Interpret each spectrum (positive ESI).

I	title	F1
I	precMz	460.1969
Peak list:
105.0683 [3]
119.0478 [3]
133.0657 [6] C9H9O+
137.0600 [40] C8H9O2+
138.0638 [2]
161.0598 [33] C10H9O2+
175.0735 [3]
199.0745 [13] C13H11O2+
202.0800 [5]
203.0831 [7]
219.0734 [3]
220.0875 [7]
231.0790 [18] C17H11O+
232.0891 [8]
235.1249 [2]
248.0831 [7]
259.0756 [21]
260.0826 [16]
263.1077 [16] C18H15O2+
275.0875 [3]
276.0747 [11]
276.0893 [4]
277.0800 [7]
277.0954 [6]
291.1021 [100]
292.1091 [9]
295.1064 [3]
295.1312 [3]
307.0919 [5]
308.1043 [12]
322.1108 [2]
323.1269 [76] C20H19O4+
351.1293 [6]
383.1347 [3]
383.1524 [14] C22H23O6+
443.2835 [3]
$$$$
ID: C24H30NO8+; most likely C24H26O8 as [M+NH4]+. No structure assigned. Retention time: 5.0 min.
Ranked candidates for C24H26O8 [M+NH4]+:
  Dimeric coniferyl acetate, COc1cc(C2Oc3c(OC)cc(C=CCOC(C)=O)cc3C2COC(C)=O)ccc1O: 0.48
  none of these: 0.52

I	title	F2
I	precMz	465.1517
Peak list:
133.0640 [6]
137.0606 [31] C8H9O2+
161.0588 [28]
184.0532 [4]
199.0739 [32]
203.0844 [6]
204.0930 [8]
231.0808 [30] C17H11O+
232.0860 [3]
248.0740 [19]
249.0976 [7] C10H17O7+
259.0723 [27] C16H12NaO2+
259.0925 [16] C13H16NaO4+
260.0722 [7]
260.0966 [16]
261.1016 [9]
263.1151 [14] C11H19O7+
276.0674 [17]
291.1021 [100]
291.1321 [5]
292.1186 [5]
323.1298 [65] C20H19O4+
345.1108 [8]
345.1208 [22]
405.1003 [8]
405.1145 [6]
405.1375 [20] C24H21O6+
$$$$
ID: Best ion formula, uncertain: C24H26NaO8+. Retention time: 4.9 min.
Ranked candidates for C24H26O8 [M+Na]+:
  Dimeric coniferyl acetate, COc1cc(C2Oc3c(OC)cc(C=CCOC(C)=O)cc3C2COC(C)=O)ccc1O: 0.38
  CC(=O)OCC(Cc1ccc2c(c1)OCO2)C(COC(C)=O)Cc1ccc2c(c1)OCO2: 0.04
  none of these: 0.58

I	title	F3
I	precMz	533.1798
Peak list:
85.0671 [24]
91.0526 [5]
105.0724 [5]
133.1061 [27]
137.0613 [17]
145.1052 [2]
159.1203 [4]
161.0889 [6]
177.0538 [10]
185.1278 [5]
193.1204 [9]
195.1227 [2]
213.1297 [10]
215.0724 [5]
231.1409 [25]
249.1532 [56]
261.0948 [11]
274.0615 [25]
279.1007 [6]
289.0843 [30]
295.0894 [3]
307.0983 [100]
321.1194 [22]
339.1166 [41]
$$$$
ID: Formula candidates: C22H33N2O11S+ (score 0.10, explains 89%). Retention time: 4.9 min.

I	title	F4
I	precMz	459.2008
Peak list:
57.0722 [5]
91.0486 [4]
91.0554 [8] C7H7+
102.0476 [3]
105.0703 [3]
118.0420 [9]
119.0504 [21] C8H7O+
131.0487 [8] C9H7O+
137.0600 [36] C8H9O2+
146.0334 [13]
147.0444 [42] C9H7O2+
147.0829 [15]
151.0415 [6]
151.0736 [4]
155.0538 [6] C4H11O6+
161.0594 [28] C10H9O2+
162.0683 [15]
177.0523 [10]
179.0703 [64] C10H11O3+
187.0743 [13] C12H11O2+
215.0678 [58]
218.0709 [7]
219.0744 [7]
219.0868 [5] C9H15O6+
247.0753 [15] C17H11O2+
251.1114 [5] C10H19O7+
261.0880 [13]
279.0678 [10]
279.0957 [10]
289.0912 [28] C12H17O8+
295.1004 [5]
307.0977 [100]
321.1170 [18]
339.1205 [33] C20H19O5+
357.1317 [3]
357.1462 [12] C24H21O3+
$$$$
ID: Best ion formula, uncertain: C25H31O8+. Another ion of the same compound would help confirm this. Retention time: 5.0 min.

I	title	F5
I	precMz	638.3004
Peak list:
69.0342 [49] C4H5O+
87.0440 [3]
155.0710 [100] C8H11O3+
173.0797 [10] C8H13O4+
241.1017 [6] C19H13+
259.1256 [4]
323.1289 [27] C20H19O4+
337.1085 [14] C20H17O5+
345.1549 [37] C16H25O8+
431.1837 [28]
535.2379 [52] C24H39O13+
621.2834 [37]
$$$$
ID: Likely CC(O)CC(=O)OC(C)CC(=O)OC(C)CC(=O)OC(C)CC(=O)OC(C)CC(=O)OC(C)CC(=O)OC(C)CC(=O)O (C28H44O15, [M+NH4]+). Likely class: Carboxylic acids and derivatives. Retention time: 5.0 min.
Ranked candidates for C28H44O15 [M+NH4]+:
  CC(O)CC(=O)OC(C)CC(=O)OC(C)CC(=O)OC(C)CC(=O)OC(C)CC(=O)OC(C)CC(=O)OC(C)CC(=O)O: 0.72
  none of these: 0.28

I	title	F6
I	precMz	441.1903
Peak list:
91.0560 [10]
122.0389 [11]
137.0596 [89] C8H9O2+
147.0437 [12] C9H7O2+
155.0542 [10] C4H11O6+
161.0616 [14]
175.0788 [24]
183.0415 [11]
185.0597 [8] C12H9O2+
187.0791 [22]
189.0516 [11]
199.0741 [11] C13H11O2+
203.0691 [19] C12H11O3+
205.0638 [9] C15H9O+
215.0701 [97] C13H11O3+
218.0771 [24]
229.0603 [9]
233.0827 [15] C13H13O4+
247.0698 [30]
248.0839 [19]
249.0895 [30] C17H13O2+
261.0934 [44] C18H13O2+
265.0857 [13] C17H13O3+
274.0655 [15]
277.0830 [30]
289.0908 [20]
294.0785 [10]
295.1035 [38]
296.1077 [10]
307.0946 [100] C19H15O4+
309.1086 [28]
311.1297 [27] C19H19O4+
321.1187 [61]
327.1216 [11] C19H19O5+
339.1222 [87] C20H19O5+
357.1375 [11] C20H21O6+
$$$$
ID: Best ion formula, uncertain: C25H29O7+. Likely class: 2-arylbenzofuran flavonoids. Retention time: 5.0 min.
Ranked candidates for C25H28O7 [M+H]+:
  COc1cc(C2Oc3c(OC)cc(C=CC=O)cc3C2COC(=O)CC(C)C)ccc1O: 0.43
  none of these: 0.57

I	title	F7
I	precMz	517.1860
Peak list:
117.0285 [10]
145.0295 [41] C9H5O2+
155.0724 [4]
177.0530 [100]
291.1012 [78] C19H15O3+
323.1277 [42] C20H19O4+
$$$$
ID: Best ion formula, uncertain: C30H29O8+. Retention time: 4.9 min.

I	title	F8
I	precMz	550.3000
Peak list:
81.0724 [7]
85.0658 [55] C5H9O+
105.0687 [6] C8H9+
109.0664 [5] C7H9O+
123.0821 [6] C8H11O+
131.0702 [8] C6H11O3+
131.0849 [6] C10H11+
133.1009 [54] C10H13+
137.0602 [23] C8H9O2+
143.0846 [7] C11H11+
155.0698 [11] C8H11O3+
157.1027 [6] C12H13+
159.1172 [4] C12H15+
161.0967 [10] C11H13O+
175.1491 [4]
183.1167 [5] C14H15+
185.1339 [10] C14H17+
189.1274 [5] C13H17O+
193.1238 [10] C12H17O2+
195.1158 [9] C15H15+
201.1268 [9] C14H17O+
203.1418 [13] C14H19O+
213.1281 [17] C15H17O+
219.1351 [3]
231.1372 [42] C15H19O2+
239.1310 [17]
247.1333 [7] C15H19O3+
249.1470 [100] C15H21O3+
285.1320 [4] C14H21O6+
333.1948 [5]
333.2080 [16] C20H29O4+
385.2034 [5] C23H29O5+
403.2099 [18] C23H31O6+
533.2547 [8]
533.2814 [12]
550.3035 [23] precursor
$$$$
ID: Tentatively Roridin A, CC1=CC2OC3CC4OC(=O)C=CC=CC(C(C)O)OCCC(C)C(O)C(=O)OCC2(CC1)C4(C)C31CO1 (C29H40O9, [M+NH4]+). Retention time: 4.9 min.
Ranked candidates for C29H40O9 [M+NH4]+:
  Roridin A, CC1=CC2OC3CC4OC(=O)C=CC=CC(C(C)O)OCCC(C)C(O)C(=O)OCC2(CC1)C4(C)C31CO1: 0.52
  COCC1C=CC=CC(=O)OC2CC3OC4C=C(C)CCC4(COC(=O)C(O)C(C)CCO1)C2(C)C31CO1: 0.07
  Miotoxin D, CC1=CC2OC3CC4OC(=O)C=CC=CC(C(C)O)OCC(O)C(C)CC(=O)OCC2(CC1)C4(C)C31CO1: 0.06
  CC1=CC2OC3CC4OC(=O)C=CC=CC(C(C)O)OCCC(C)C(O)C(=O)OCC(C1)C2C4(C)C31CO1: 0.04
  none of these: 0.31

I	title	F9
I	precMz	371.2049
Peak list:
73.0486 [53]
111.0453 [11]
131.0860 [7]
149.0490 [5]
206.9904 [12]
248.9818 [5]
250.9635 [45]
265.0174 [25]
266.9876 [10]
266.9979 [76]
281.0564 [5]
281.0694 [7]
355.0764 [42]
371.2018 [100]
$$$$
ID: Reads as siloxane background ion. Retention time: 4.9 min.

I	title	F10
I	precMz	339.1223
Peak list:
73.0282 [12] C3H5O2+
77.0408 [6]
91.0514 [20]
102.0468 [14]
105.0700 [25] C8H9+
131.0514 [20]
137.0592 [35] C8H9O2+
149.0616 [21]
161.0603 [13] C10H9O2+
162.0671 [7]
219.0748 [8]
247.0732 [5]
289.0880 [9] C19H13O3+
307.0982 [100] C19H15O4+
339.1250 [26] precursor
$$$$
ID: Best ion formula, uncertain: C20H19O5+. May be an in-source fragment. Retention time: 4.9 min.

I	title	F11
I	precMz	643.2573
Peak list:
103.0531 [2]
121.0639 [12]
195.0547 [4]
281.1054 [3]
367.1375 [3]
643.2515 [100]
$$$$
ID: Tentatively CC(O)CC(=O)OC(C)CC(=O)OC(C)CC(=O)OC(C)CC(=O)OC(C)CC(=O)OC(C)CC(=O)OC(C)CC(=O)O (C28H44O15, [M+Na]+). Likely class: Carboxylic acids and derivatives. Another ion of the same compound would help confirm this. Retention time: 5.0 min.

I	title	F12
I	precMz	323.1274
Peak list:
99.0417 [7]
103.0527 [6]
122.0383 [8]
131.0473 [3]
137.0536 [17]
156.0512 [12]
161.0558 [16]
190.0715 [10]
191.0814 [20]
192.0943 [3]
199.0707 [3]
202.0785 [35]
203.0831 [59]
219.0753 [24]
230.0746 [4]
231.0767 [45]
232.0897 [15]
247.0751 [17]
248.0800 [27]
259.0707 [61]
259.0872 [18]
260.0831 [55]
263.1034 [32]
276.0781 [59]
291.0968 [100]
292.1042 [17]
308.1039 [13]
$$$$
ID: Best ion formula, uncertain: C20H19O4+. This scan alone may not settle the call. Much of the strong signal is not assigned to this ion. Retention time: 5.0 min.

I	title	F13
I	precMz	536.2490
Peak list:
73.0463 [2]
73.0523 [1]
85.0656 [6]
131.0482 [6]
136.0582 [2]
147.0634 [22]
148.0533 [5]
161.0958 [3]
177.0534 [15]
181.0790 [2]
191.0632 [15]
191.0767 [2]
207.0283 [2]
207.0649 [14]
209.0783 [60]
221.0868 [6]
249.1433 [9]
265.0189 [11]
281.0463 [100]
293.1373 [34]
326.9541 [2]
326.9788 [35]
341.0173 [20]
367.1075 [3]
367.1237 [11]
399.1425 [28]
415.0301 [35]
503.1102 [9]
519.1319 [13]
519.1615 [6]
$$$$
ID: Reads as siloxane background ion. Retention time: 4.9 min.

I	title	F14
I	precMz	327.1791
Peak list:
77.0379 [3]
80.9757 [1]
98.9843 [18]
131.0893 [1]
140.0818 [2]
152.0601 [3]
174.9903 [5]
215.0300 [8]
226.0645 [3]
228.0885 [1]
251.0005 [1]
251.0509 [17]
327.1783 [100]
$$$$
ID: Best ion formula, uncertain: C15H28NaO6+. Another ion of the same compound would help confirm this. Retention time: 4.9 min.

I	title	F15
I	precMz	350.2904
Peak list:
45.0353 [2]
55.0576 [2]
72.0868 [14]
81.0704 [2]
105.0681 [4]
109.0570 [2]
132.1031 [25] C6H14NO2+
145.0679 [4]
200.2003 [2]
258.2455 [87] C15H32NO2+
332.2765 [2]
350.2933 [100] precursor
$$$$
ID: Best ion formula, uncertain: C18H40NO5+. Retention time: 5.0 min.
Ranked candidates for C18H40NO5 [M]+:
  CCCCCCCCCC[N+](CCO)(CC(O)CO)CC(O)CO (in silico): 0.15
  none of these: 0.85

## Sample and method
Source given for the study: unidentified soil organisms
Instrument: TripleTOF 5600
Method: positive mode, TripleTOF 5600
Material: soil
Dataset: Nitrogen deposition soil samples
Tags: untargeted soil metabolomics
Accession: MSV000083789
